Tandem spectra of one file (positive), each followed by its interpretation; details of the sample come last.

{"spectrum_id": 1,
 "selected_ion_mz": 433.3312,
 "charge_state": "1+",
 "peakList": [[93.071, 40, "C7H9+"], [95.086, 172, "C7H11+"], [97.101, 131, "C7H13+"], [98.984, 999], [106.908, 40], [107.085, 70, "C8H11+"], [109.101, 200, "C8H13+"], [111.117, 135, "C8H15+"], [112.896, 35], [118.123, 135], [121.101, 89, "C9H13+"], [123.080, 65, "C8H11O+"], [123.117, 222, "C9H15+"], [125.133, 77, "C9H17+"], [135.116, 79, "C10H15+"], [137.097, 46, "C9H13O+"], [137.132, 82, "C10H17+"], [139.075, 60, "C8H11O2+"], [149.023, 625, "C8H5O3+"], [149.132, 100, "C11H17+"], [151.148, 81, "C11H19+"], [153.090, 77, "C9H13O2+"], [161.133, 40, "C12H17+"], [163.148, 66, "C12H19+"], [165.164, 48, "C12H21+"], [177.164, 63, "C13H21+"], [181.122, 98, "C11H17O2+"], [191.178, 40], [208.953, 63], [210.950, 116], [247.203, 35], [279.233, 40], [315.347, 55], [316.347, 100], [363.333, 53], [415.390, 54]]}
Interpretation: Best ion formula, uncertain: C27H45O4+. This scan alone may not settle the call. Confidence 0.81. Elutes at 2641 s.

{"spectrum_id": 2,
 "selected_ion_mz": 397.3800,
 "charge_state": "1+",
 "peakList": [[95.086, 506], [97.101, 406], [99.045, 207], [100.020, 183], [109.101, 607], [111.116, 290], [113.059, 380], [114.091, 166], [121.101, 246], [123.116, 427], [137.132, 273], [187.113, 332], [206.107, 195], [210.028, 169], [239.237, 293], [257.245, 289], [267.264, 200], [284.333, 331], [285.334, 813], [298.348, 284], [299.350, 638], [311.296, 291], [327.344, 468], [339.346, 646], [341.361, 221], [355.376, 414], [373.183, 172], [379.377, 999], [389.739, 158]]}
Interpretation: Low-mass fragments fit 123.116 C9H15+, 111.116 C8H15+, 109.101 C8H13+, 99.045 C5H7O2+, 97.101 C7H13+, 95.086 C7H11+. Elutes at 2644 s.

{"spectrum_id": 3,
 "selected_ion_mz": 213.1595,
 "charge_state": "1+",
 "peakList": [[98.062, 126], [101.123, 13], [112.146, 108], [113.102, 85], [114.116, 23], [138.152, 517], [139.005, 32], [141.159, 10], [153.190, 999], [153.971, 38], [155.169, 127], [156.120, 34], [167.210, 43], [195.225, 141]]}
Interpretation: The ion is C11H21N2O2+. This scan alone may not settle the call. Some main peaks are unassigned, so the spectrum may be mixed. Elutes at 2648 s.

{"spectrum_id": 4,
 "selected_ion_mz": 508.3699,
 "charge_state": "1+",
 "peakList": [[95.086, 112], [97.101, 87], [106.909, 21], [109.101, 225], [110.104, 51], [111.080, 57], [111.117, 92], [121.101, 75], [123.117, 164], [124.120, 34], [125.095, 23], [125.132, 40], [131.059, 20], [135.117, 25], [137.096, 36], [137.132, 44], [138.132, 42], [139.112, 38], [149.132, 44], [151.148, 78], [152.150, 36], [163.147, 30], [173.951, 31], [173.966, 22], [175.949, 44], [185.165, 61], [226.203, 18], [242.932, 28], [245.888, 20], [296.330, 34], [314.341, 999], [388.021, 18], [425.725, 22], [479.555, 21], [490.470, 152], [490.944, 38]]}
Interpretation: Low-mass fragments fit 151.148 C11H19+, 123.117 C9H15+, 121.101 C9H13+, 111.117 C8H15+, 109.101 C8H13+, 97.101 C7H13+, 95.086 C7H11+. Elutes at 2649 s.

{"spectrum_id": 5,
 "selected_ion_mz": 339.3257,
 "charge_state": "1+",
 "peakList": [[93.070, 119, "C7H9+"], [95.086, 999, "C7H11+"], [96.089, 364], [97.065, 243, "C6H9O+"], [97.101, 657, "C7H13+"], [98.105, 294], [107.085, 273, "C8H11+"], [109.101, 412, "C8H13+"], [110.104, 237], [111.117, 328, "C8H15+"], [112.120, 153], [121.101, 591, "C9H13+"], [122.104, 283], [123.117, 208, "C9H15+"], [125.133, 136, "C9H17+"], [135.117, 505, "C10H15+"], [136.120, 325], [139.111, 155, "C9H15O+"], [149.132, 217, "C11H17+"], [150.136, 262], [178.166, 100], [227.773, 87], [237.260, 99], [248.246, 356], [248.299, 95], [264.718, 87], [266.254, 261], [268.887, 93], [284.296, 125], [296.330, 236], [298.309, 184], [315.677, 103], [322.344, 152]]}
Interpretation: Best ion formula, uncertain: C22H43O2+. This scan alone may not settle the call. Confidence 0.75. Elutes at 2651 s.

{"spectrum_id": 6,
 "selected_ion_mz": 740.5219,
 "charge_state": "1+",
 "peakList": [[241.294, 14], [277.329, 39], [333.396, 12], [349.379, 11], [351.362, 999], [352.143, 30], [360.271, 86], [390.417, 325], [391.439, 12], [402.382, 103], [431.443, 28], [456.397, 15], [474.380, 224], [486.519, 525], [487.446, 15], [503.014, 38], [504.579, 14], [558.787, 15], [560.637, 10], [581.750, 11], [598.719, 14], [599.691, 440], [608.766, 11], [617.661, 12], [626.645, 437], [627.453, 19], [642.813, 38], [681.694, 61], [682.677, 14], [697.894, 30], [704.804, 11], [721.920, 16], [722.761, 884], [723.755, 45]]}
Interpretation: A weak lead: PE 36:4, C41H74NO8P, [M+H]+. Some main peaks are unassigned, so the spectrum may be mixed. Elutes at 2654 s.

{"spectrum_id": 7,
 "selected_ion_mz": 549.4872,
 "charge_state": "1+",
 "peakList": [[93.070, 113, "C7H9+"], [95.086, 999, "C7H11+"], [96.089, 13], [97.101, 367, "C7H13+"], [99.081, 29], [107.086, 121, "C8H11+"], [109.101, 667, "C8H13+"], [111.081, 26], [111.117, 190, "C8H15+"], [113.096, 31], [121.101, 247, "C9H13+"], [123.117, 277, "C9H15+"], [124.862, 10], [125.132, 22], [135.117, 220, "C10H15+"], [137.132, 124, "C10H17+"], [140.143, 12], [149.132, 121, "C11H17+"], [151.148, 41, "C11H19+"], [163.148, 48, "C12H19+"], [165.164, 37], [177.164, 28], [191.180, 27], [193.194, 16], [211.205, 114, "C14H27O+"], [247.242, 55, "C18H31+"], [265.252, 106, "C18H33O+"], [276.780, 11], [325.063, 19], [343.978, 11], [381.125, 272], [437.187, 672], [462.202, 12], [493.250, 338], [549.489, 215, "C35H65O4+ precursor"]]}
Interpretation: Best ion formula, uncertain: C35H65O4+. Elutes at 2662 s.

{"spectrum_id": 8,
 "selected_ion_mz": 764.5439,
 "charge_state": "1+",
 "peakList": [[95.086, 75, "C7H11+"], [97.901, 39], [106.912, 41], [117.070, 56, "C9H9+"], [119.086, 42, "C9H11+"], [164.009, 51], [167.004, 40], [172.204, 41], [177.186, 38], [184.073, 999, "C5H15NO4P+"], [185.077, 157], [186.077, 85], [192.227, 35], [227.198, 61], [283.262, 57, "C18H35O2+"], [328.258, 53], [339.289, 122, "C21H39O3+"], [341.247, 54], [349.836, 39], [401.901, 42], [408.373, 41], [426.241, 69], [437.054, 52], [581.413, 131], [588.354, 44], [601.712, 38], [623.502, 234, "C34H72O7P+"], [649.229, 48]]}
Interpretation: Best ion formula, uncertain: C40H79NO10P+. This scan alone may not settle the call. Confidence 0.70. Elutes at 2664 s.

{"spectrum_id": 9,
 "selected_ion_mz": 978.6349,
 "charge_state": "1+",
 "peakList": [[91.039, 14], [97.029, 27], [127.039, 21], [145.050, 26], [228.232, 28], [236.237, 50, "C16H30N+"], [252.269, 119, "C17H34N+"], [264.269, 999, "C18H34N+"], [282.279, 139, "C18H36NO+"], [462.467, 34], [474.467, 63, "C32H60NO+"], [476.482, 72, "C32H62NO+"], [492.477, 126, "C32H62NO2+"], [654.530, 12]]}
Interpretation: Tentatively iGb3Cer d18:1/14:0, CCCCCCCCCCCCCC=CC(O)C(COC1OC(CO)C(OC2OC(CO)C(O)C(OC3OC(CO)C(O)C(O)C3O)C2O)C(O)C1O)NC(=O)CCCCCCCCCCCCC or a related isomer (C50H93NO18, [M+H-H2O]+). Likely class: Sphingolipids. Confidence 0.53. Elutes at 2666 s.
Candidates for C50H93NO18 [M+H-H2O]+, with the chance of each: 24% CCCCCCCCCCCCCC=CC(O)C(COC1OC(CO)C(OC2OC(CO)C(OC3OC(CO)C(O)C(O)C3O)C(O)C2O)C(O)C1O)NC(=O)CCCCCCCCCCCCC | 14% iGb3Cer d18:1/14:0, CCCCCCCCCCCCCC=CC(O)C(COC1OC(CO)C(OC2OC(CO)C(O)C(OC3OC(CO)C(O)C(O)C3O)C2O)C(O)C1O)NC(=O)CCCCCCCCCCCCC | 62% not listed

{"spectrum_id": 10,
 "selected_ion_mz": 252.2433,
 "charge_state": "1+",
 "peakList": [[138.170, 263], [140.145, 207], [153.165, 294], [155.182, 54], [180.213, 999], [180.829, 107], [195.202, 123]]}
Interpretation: The ion is C15H30N3+. This scan alone may not settle the call. Some main peaks are unassigned, so the spectrum may be mixed. Elutes at 2673 s.

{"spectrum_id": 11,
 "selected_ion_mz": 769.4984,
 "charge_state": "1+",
 "peakList": [[95.086, 26], [97.101, 21], [109.101, 19], [111.117, 10], [120.966, 625], [121.101, 25], [123.117, 17], [135.117, 29], [149.132, 11], [176.992, 16], [184.073, 142, "C9H12O4+•"], [195.003, 119, "C3H9NaO6P+"], [219.211, 16], [237.221, 21], [265.253, 19], [311.258, 982], [313.273, 23], [333.240, 116, "C19H34NaO3+"], [337.274, 19], [339.290, 999], [351.251, 14], [361.271, 102], [413.207, 50], [431.217, 972], [433.235, 14], [441.237, 38], [459.248, 672]]}
Interpretation: Best ion formula, uncertain: C40H75NaO10P+. Likely class: Glycerophospholipids. Confidence 0.69. Elutes at 2674 s.

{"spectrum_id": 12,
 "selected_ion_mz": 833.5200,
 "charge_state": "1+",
 "peakList": [[95.086, 29], [100.964, 14], [111.116, 23], [127.912, 15], [133.981, 17], [149.045, 34], [150.972, 14], [167.057, 19], [184.073, 117, "C9H12O4+•"], [203.051, 30], [221.083, 31], [224.881, 17], [225.044, 18], [239.093, 22], [247.270, 18], [265.007, 39], [265.251, 22], [281.050, 21], [282.052, 19], [283.019, 999, "C6H13NaO9P+"], [284.022, 327], [285.024, 216], [299.060, 55], [337.804, 15], [355.069, 65], [356.070, 47], [359.027, 36], [416.038, 23], [549.485, 69], [550.491, 69], [551.494, 243], [565.415, 21], [573.474, 28], [591.492, 22], [746.477, 32], [769.463, 16]]}
Interpretation: Best ion formula, uncertain: C41H79NaO13P+. Likely class: Glycerophospholipids. Confidence 0.54. Elutes at 2675 s.

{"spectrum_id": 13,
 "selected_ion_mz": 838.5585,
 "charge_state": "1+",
 "peakList": [[96.902, 24], [115.938, 26], [117.085, 27], [120.966, 51], [146.982, 50, "C2H5NaO4P+"], [179.981, 34, "C5H4NNaO3P+"], [184.073, 372], [207.998, 232, "C3H8NNaO6P+"], [227.201, 110, "C14H27O2+"], [255.231, 85, "C16H31O2+"], [283.262, 41, "C18H35O2+"], [311.077, 31], [446.690, 24], [511.344, 31], [601.884, 31], [630.235, 32], [631.562, 68], [635.326, 43], [649.350, 37], [655.495, 110], [779.480, 36, "C41H73NaO10P+"], [838.562, 999, "C44H82NNaO10P+ precursor"]]}
Interpretation: Best ion formula, uncertain: C44H82NNaO10P+. Another ion of the same compound would help confirm this. Confidence 0.65. Elutes at 2681 s.

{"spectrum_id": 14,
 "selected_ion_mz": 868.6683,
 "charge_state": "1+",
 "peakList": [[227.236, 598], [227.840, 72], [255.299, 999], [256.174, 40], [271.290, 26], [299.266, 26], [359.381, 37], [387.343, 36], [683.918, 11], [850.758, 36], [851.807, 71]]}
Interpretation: The ion is C46H94NO13+. This scan alone may not settle the call. Some main peaks are unassigned, so the spectrum may be mixed. Elutes at 2686 s.

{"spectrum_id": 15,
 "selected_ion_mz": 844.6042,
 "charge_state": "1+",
 "peakList": [[93.071, 34], [95.049, 54, "C6H7O+"], [95.085, 119, "C7H11+"], [107.085, 41, "C8H11+"], [109.102, 46, "C8H13+"], [120.966, 711], [123.117, 33], [133.086, 108], [171.138, 131, "C10H19O2+"], [176.992, 43], [184.073, 936, "C5H15NO4P+"], [195.003, 120], [199.169, 408, "C12H23O2+"], [200.172, 62], [227.200, 999, "C14H27O2+"], [228.204, 228], [255.231, 230, "C16H31O2+"], [272.186, 33], [283.019, 83], [291.345, 37], [361.273, 487, "C23H37O3+"], [362.277, 435], [363.289, 487, "C23H39O3+"], [364.292, 490], [383.254, 363, "C18H40O6P+"], [384.259, 313], [385.271, 118], [386.275, 174], [423.377, 35], [443.178, 36], [481.231, 530], [482.235, 526], [483.246, 377], [484.251, 288], [562.251, 43], [659.598, 42, "C43H79O4+"]]}
Interpretation: A weak lead: PS 40:2, C46H86NO10P, [M+H]+. Confidence 0.58. Elutes at 2690 s.

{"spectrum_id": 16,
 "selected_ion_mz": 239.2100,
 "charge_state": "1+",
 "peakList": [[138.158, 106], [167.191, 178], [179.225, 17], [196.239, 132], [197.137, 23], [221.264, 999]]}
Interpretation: The ion is C14H27N2O+. This scan alone may not settle the call. Some main peaks are unassigned, so the spectrum may be mixed. Elutes at 2697 s.

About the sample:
Organism: Homo sapiens
Mass spectrometer: LTQ Orbitrap Velos
Study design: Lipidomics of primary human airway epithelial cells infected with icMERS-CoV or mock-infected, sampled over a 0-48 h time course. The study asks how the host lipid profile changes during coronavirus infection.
Sample: time: 24 h; treatment: mock infection; material: primary human airway epithelial cells; method: lipidomics LC-MS/MS positive mode, HSS T3 column, LTQ Orbitrap Velos
Study: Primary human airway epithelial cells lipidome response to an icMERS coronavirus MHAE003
